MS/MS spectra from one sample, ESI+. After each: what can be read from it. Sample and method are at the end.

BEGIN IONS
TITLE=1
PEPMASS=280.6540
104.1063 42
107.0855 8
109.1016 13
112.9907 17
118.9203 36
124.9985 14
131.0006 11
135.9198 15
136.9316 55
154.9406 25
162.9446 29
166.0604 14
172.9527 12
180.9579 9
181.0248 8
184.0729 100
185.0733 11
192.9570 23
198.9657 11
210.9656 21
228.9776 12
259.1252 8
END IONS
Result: Reads as inorganic or metal-containing ion. Confidence 0.80. Observed at 9.0 min.

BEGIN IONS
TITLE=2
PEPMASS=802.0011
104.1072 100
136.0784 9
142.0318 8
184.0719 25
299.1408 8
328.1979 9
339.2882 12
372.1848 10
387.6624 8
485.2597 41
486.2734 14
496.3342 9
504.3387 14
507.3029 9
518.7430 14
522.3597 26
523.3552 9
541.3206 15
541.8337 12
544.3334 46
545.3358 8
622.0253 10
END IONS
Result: Low-mass fragments fit 104.1072 C5H14NO+. Commonly read as 104.1072 (choline), though other structures fit. Observed at 9.0 min.

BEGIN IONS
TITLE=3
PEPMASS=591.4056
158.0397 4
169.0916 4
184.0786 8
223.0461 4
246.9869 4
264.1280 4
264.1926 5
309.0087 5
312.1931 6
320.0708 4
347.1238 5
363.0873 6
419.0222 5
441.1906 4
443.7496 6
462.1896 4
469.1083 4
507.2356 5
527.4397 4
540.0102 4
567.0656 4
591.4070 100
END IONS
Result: Best ion formula, uncertain: C29H60NaO10+. Another ion of the same compound would help confirm this. Observed at 9.1 min.

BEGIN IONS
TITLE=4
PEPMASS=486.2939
98.9829 5
120.9662 5
136.9270 7
145.9963 8 C2H6NNaO3P+
155.0081 6
176.9911 43 C3H7NaO5P+
195.0021 7 C3H9NaO6P+
234.9111 8
313.2719 16 C19H37O3+
314.2805 10
332.2925 6
345.2732 7 C21H38NaO2+
346.2723 5
363.2836 8 C21H40NaO3+
364.9753 6
392.2428 5
426.2467 7
428.2409 5
443.2519 100 C21H41NaO6P+
444.2530 14
459.2116 6
486.2960 6 C23H46NNaO6P+ (precursor)
END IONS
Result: A weak lead: LPE O-18:2, C23H46NO6P, [M+Na]+. Confidence 0.60. Observed at 9.1 min.

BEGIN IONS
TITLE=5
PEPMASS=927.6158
120.0793 4
129.1006 7
173.0213 5
184.0736 6
292.3011 31 C20H38N+
293.3013 9
310.3116 24 C20H40NO+
311.3159 10
390.2741 7 C20H41NO4P+
421.2702 5
443.2619 4
446.3007 14
464.3116 100
465.3151 32
466.3238 6
508.3695 5
522.3580 4
544.3334 5
707.1933 4
END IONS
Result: A weak lead: LPE O-18:2, C23H46NO6P, [2M+H]+. Another ion of the same compound would help confirm this. Confidence 0.66. Observed at 9.1 min.

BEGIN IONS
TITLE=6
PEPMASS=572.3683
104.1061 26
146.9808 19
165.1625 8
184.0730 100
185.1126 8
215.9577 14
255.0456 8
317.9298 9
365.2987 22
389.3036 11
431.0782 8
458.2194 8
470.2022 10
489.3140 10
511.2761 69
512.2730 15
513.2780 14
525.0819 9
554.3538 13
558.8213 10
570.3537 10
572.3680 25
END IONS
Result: Ion C30H55NO7P+, likely [M+H]+ of C30H54NO7P; structure open. Observed at 9.1 min.

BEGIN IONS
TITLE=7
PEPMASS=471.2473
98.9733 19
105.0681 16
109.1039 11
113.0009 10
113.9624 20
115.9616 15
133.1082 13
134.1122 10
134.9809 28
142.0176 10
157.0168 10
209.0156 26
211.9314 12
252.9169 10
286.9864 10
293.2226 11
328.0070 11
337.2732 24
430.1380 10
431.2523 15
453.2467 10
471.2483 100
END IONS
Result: Best ion formula, uncertain: C22H41NaO7P+. Another ion of the same compound would help confirm this. Observed at 9.2 min.

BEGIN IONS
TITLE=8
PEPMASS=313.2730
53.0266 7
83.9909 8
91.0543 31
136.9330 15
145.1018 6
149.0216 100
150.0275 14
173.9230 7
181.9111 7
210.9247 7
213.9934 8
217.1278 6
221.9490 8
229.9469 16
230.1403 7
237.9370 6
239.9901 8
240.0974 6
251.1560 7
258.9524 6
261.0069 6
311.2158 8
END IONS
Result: Best ion formula, uncertain: C19H37O3+. Some main peaks are unassigned, so the spectrum may be mixed. Observed at 9.4 min.

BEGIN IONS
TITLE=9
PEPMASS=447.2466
112.9974 21
115.0395 5 C5H7O3+
134.9819 29 CH5NaO4P+
136.9353 6
169.0268 22
177.9902 5
194.1616 5
209.0169 21 C4H11NaO6P+
239.2366 6 C16H31O+
245.2328 7
257.2416 10
280.9483 5
301.1396 7 C11H26O7P+
313.2734 67 C19H37O3+
314.2750 23
337.2704 26 C19H38NaO3+
353.2606 18
354.2753 9
383.1589 6
416.2312 5
429.2438 14
447.2459 100 C20H41NaO7P+ (precursor)
END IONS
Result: [M+Na]+ of C20H41O7P; a weak lead is CCCCCCCCCCCCCCCC(=O)OCC(O)COP(=O)(O)OC or something close to it. Likely class: Glycerophospholipids. A better scan would help confirm this. Confidence 0.51. Observed at 9.5 min.
Chance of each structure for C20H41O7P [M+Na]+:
  CCCCCCCCCCCCCCCC(=O)OCC(O)COP(=O)(O)OC, p=0.51
  CCCCCCCCCCCCCCCC(=O)OC(CO)COP(=O)(O)OC (in silico), p=0.04
  not listed, p=0.45

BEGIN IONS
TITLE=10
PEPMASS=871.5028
134.9802 5 CH5NaO4P+
159.0909 4
169.0255 6
313.2710 10 C19H37O3+
337.2756 4
447.2454 100
448.2476 25
449.2479 10
END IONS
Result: Best ion formula, uncertain: C40H82NaO14P2+. A better scan would help confirm this. Confidence 0.73. Observed at 9.5 min.

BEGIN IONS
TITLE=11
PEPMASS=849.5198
112.9973 12
119.0501 6
126.0916 4
129.1038 7
155.9253 4
169.0258 100 C4H10O5P+
170.0281 5
187.0368 9
239.2368 7 C16H31O+
313.2732 99 C19H37O3+
314.2769 16
407.2537 37
408.2575 9
474.4666 4
END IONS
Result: Best ion formula, uncertain: C40H83O14P2+. Another ion of the same compound would help confirm this. Confidence 0.67. Observed at 9.5 min.

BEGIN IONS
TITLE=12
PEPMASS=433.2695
91.0542 6 C7H7+
94.9903 7
95.0844 10 C7H11+
107.0891 7
109.0988 9
112.9993 100 CH6O4P+
131.0112 7
135.1147 10
148.8490 5
149.1416 6
150.0324 5
151.0146 7 C4H8O4P+
169.0258 87 C4H10O5P+
170.0307 8
181.0515 5
220.9256 5
224.9710 5
248.2350 6
267.1052 5
355.1881 5
430.3211 18
431.3254 15
END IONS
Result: Best ion formula, uncertain: C22H42O6P+. Confidence 0.64. Observed at 9.6 min.
Chance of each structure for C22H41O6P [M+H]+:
  CCCCCCCCC=CCCCCCCCC(=O)OCC1COP(=O)(OC)O1, p=0.15
  not listed, p=0.85

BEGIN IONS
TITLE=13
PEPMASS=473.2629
91.0533 7 C7H7+
95.0868 10
121.1013 11 C9H13+
134.9809 38 CH5NaO4P+
135.1148 6
137.1339 6
142.1243 6
149.1295 8
150.9469 5
173.0251 5
176.9922 6 C3H7NaO5P+
191.0067 8 C4H9NaO5P+
209.0186 27
247.2401 13
330.1996 5
339.2879 99
340.2881 23
341.2951 6
366.8964 5
379.2791 19 C21H40NaO4+
455.2466 9
473.2610 100 C22H43NaO7P+ (precursor)
END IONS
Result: [M+Na]+ of C22H43O7P; a weak lead is CCCCCCCCC=CCCCCCCCC(=O)OCC(O)COP(=O)(O)OC or something close to it. Likely class: Glycerophospholipids. Confidence 0.51. Observed at 9.6 min.
Chance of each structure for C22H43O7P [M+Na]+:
  CCCCCCCCC=CCCCCCCCC(=O)OCC(O)COP(=O)(O)OC, p=0.51
  CCCCCCCCC=CCCCCCCCC(=O)OC(CO)COP(=O)(O)OC, p=0.16
  not listed, p=0.33

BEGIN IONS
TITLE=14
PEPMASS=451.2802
112.9996 48 CH6O4P+
121.1002 6 C9H13+
135.1156 8 C10H15+
149.1327 5 C11H17+
169.0255 89 C4H10O5P+
187.0363 9 C4H12O6P+
265.2516 4 C18H33O+
339.2888 100 C21H39O3+
340.2912 25
END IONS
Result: [M+H]+ of C22H43O7P; a weak lead is CCCCCCCCC=CCCCCCCCC(=O)OCC(O)COP(=O)(O)OC or something close to it. Likely class: Glycerophospholipids. Confidence 0.53. Observed at 9.7 min.
Chance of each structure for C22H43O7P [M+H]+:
  CCCCCCCCC=CCCCCCCCC(=O)OCC(O)COP(=O)(O)OC, p=0.53
  CCCCCCCCC=CCCCCCCCC(=O)OC(CO)COP(=O)(O)OC, p=0.08
  not listed, p=0.39

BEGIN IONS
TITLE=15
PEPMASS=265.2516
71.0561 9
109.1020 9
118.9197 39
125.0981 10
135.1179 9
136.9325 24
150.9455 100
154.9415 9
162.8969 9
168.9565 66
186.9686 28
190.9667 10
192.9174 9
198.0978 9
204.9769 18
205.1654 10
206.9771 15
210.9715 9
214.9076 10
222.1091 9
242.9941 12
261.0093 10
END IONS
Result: The ion is C18H33O+. A better scan would help confirm this. Some main peaks are unassigned, so the spectrum may be mixed. Observed at 9.7 min.

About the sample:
Source: Homo sapiens
Acquired on: maXis
Material: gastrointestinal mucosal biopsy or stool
Method: aqueous extract, maXis
Title: Human dataset
